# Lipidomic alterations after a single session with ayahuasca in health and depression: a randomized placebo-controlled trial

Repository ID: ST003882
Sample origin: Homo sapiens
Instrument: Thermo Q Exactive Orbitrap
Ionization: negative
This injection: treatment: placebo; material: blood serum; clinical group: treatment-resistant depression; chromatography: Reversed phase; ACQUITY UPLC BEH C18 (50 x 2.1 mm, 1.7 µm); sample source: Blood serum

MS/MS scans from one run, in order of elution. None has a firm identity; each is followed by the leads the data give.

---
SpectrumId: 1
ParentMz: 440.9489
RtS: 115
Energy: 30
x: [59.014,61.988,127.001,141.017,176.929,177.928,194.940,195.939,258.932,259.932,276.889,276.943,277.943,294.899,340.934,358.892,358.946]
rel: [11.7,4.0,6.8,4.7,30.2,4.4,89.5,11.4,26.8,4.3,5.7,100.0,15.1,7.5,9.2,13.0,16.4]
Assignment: Likely inorganic or metal-containing ion.

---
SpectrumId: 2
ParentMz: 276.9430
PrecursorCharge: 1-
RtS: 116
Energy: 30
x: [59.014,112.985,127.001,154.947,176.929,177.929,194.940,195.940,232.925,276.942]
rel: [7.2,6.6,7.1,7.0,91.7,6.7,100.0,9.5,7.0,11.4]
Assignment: Likely inorganic or metal-containing ion.

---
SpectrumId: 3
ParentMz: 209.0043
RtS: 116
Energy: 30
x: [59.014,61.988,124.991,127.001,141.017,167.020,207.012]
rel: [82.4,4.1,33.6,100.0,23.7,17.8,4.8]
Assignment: Likely salt cluster ion: C5H7O6Na2-.
